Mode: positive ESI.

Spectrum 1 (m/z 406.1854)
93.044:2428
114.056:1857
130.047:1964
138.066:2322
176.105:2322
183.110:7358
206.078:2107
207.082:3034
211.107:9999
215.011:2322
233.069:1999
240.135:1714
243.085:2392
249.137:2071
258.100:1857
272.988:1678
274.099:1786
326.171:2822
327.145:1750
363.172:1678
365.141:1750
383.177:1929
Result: Ion formula probably C21H28NO7+. A better scan would help confirm this. Retention time: 1.8 min.

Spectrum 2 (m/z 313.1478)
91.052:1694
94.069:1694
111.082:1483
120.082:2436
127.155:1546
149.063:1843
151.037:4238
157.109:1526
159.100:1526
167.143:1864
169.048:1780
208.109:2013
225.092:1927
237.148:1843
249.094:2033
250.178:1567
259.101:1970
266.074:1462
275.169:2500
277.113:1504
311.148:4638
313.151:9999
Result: Small ions: 120.082 C8H10N+, 111.082 C7H11O+. No formula scored well. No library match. Retention time: 2.8 min.

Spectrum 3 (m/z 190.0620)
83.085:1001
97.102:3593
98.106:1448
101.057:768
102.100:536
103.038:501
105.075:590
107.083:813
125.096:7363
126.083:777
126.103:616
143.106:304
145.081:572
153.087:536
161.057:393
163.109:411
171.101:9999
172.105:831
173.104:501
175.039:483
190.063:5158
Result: Small ions: 83.085 C6H11+. No formula scored well. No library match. Retention time: 3.1 min.

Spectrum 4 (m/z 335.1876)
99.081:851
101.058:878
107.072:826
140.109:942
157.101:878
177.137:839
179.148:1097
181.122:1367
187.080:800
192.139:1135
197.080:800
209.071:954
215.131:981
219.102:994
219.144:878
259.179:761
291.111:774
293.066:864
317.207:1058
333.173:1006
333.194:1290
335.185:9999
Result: Ion formula probably C19H27O5+. A better scan would help confirm this. Retention time: 3.6 min.

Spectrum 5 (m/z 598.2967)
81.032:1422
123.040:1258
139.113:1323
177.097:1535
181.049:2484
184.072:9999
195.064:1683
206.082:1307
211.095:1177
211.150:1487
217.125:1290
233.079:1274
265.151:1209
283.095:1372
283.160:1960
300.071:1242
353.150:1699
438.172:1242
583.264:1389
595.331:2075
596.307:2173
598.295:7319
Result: Small ions: 139.113 C9H15O+. No formula scored well. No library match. Retention time: 3.7 min.

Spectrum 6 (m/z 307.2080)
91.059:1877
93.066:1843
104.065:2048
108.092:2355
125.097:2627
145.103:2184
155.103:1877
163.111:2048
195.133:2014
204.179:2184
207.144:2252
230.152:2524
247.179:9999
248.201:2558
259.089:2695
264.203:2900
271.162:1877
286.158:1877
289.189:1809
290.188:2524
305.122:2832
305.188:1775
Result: Neutral losses: HNCO to 264.203. No formula scored well. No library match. Retention time: 3.8 min.

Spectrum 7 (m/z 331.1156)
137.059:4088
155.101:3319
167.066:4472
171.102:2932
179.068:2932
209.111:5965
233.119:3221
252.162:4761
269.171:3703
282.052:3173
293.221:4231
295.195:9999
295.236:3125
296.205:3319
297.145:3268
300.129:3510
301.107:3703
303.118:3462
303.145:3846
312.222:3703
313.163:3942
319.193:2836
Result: Neutral losses: CH2O to 301.107. Ion formula probably C18H19O6+. The call may need more than this one scan. Much of the strong signal is not assigned to this ion. Retention time: 3.8 min.

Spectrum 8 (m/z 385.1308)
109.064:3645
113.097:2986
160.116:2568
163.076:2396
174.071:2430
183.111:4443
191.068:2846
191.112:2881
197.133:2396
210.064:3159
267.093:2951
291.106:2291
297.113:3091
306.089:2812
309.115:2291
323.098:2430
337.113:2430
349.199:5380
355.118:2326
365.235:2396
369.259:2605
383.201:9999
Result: Neutral losses: CH2O to 355.118. Small ions: 113.097 C7H13O+. No formula scored well. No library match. Retention time: 3.9 min.

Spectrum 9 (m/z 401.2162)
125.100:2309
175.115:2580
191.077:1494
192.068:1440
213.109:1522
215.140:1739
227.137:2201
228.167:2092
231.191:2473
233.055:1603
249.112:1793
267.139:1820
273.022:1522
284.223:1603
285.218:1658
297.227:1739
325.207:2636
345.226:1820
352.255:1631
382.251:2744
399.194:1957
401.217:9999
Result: Ion formula probably C20H33O8+. This ion alone may not settle the call. Much of the strong signal is not assigned to this ion. Retention time: 4.1 min.

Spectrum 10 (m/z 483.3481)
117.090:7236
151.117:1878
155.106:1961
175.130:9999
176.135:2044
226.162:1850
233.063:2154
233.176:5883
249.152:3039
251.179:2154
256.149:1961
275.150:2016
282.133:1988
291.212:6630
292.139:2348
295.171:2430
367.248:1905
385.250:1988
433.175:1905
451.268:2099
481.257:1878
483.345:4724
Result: Composition C24H51O9+; not identified further. A better scan would help confirm this. Much of the strong signal is not assigned to this ion. Retention time: 4.4 min.

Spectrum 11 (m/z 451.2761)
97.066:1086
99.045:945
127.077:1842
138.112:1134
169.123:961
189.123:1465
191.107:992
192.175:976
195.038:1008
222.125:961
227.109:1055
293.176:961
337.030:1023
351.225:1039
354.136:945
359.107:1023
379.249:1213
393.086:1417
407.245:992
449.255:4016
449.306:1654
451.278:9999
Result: Small ions: 169.123 C10H17O2+, 99.045 C5H7O2+. No formula scored well. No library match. Retention time: 4.6 min.

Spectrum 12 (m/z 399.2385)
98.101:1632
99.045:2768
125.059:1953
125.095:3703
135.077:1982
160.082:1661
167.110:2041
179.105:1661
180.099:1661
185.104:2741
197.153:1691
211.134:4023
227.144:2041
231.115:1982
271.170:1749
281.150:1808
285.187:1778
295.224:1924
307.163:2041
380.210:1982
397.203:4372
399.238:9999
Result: No formula scored well. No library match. Retention time: 4.6 min.

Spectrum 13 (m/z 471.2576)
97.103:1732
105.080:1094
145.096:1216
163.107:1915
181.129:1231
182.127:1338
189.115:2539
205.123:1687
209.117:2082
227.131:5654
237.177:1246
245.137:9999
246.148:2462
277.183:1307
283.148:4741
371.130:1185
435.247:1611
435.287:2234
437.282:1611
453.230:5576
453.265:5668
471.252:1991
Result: Small ions: 145.096 C6H13N2O2+. No formula scored well. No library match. Retention time: 4.7 min.

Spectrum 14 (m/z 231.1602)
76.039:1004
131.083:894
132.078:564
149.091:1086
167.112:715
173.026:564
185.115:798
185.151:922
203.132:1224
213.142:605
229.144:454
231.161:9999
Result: Composition C12H23O4+; not identified further. A better scan would help confirm this. Retention time: 4.7 min.

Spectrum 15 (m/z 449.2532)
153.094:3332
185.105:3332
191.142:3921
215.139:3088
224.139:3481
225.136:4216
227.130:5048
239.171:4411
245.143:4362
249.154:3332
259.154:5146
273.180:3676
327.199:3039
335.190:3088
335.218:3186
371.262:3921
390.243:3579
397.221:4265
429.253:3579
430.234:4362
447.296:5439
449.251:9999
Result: Ion formula probably C20H42NaO7S+. The call may need more than this one scan. Retention time: 4.9 min.

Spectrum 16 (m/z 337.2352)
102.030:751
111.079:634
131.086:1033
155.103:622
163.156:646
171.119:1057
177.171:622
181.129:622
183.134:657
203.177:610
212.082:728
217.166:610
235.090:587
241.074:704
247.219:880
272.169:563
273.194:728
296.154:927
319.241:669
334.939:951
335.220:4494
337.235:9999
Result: Ion formula probably C20H33O4+. A better scan would help confirm this. Retention time: 5.2 min.

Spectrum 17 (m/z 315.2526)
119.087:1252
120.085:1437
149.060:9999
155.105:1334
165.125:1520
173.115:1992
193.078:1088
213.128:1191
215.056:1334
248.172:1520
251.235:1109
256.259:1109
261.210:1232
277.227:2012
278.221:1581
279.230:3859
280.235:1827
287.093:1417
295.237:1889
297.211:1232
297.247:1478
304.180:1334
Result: Neutral losses: 2 H2O to 279.230, CH2O2 + H2O to 251.235. C18H35O4+; most likely C18H34O4 as [M+H]+. No structure assigned. Much of the strong signal is not assigned to this ion. Retention time: 5.2 min.

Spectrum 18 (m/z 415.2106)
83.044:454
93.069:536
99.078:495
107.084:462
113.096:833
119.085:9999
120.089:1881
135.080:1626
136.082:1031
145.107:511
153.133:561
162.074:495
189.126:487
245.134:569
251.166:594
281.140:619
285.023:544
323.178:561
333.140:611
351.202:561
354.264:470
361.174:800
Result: C24H31O6+; most likely C24H30O6 as [M+H]+. No structure assigned. Confidence 0.82. Retention time: 5.3 min.

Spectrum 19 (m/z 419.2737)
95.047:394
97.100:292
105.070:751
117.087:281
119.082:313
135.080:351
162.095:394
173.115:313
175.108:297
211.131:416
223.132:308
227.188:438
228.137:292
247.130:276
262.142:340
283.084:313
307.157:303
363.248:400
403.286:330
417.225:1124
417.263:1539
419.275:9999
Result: Small ions: 105.070 C8H9+, 97.100 C7H13+. No formula scored well. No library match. Retention time: 5.5 min.

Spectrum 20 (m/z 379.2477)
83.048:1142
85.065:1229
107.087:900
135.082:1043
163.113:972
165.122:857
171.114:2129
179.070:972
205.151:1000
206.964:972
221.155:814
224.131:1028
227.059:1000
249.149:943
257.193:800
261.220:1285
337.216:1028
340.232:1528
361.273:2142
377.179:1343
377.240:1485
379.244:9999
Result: Ion formula probably C20H36NaO5+. This ion alone may not settle the call. Retention time: 5.5 min.

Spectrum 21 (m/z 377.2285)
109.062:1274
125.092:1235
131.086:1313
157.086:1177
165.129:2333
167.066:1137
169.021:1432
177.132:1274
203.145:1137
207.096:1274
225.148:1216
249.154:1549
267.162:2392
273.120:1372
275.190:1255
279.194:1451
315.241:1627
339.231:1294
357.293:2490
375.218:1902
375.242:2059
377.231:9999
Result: Ion formula probably C22H33O5+. A better scan would help confirm this. Retention time: 5.5 min.

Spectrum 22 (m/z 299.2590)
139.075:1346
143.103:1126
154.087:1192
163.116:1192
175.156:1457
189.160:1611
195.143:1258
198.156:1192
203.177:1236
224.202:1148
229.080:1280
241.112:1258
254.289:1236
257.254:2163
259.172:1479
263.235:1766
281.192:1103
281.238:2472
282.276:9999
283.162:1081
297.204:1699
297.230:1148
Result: No formula scored well. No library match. Retention time: 5.6 min.

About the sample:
Sample origin: Homo sapiens
Instrument: maXis
Preparation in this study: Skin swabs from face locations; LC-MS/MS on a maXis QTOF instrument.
This injection: treatment: Colgate facial cleanser; time: day 1, 8 hours after first use; material: facial skin swab
Project: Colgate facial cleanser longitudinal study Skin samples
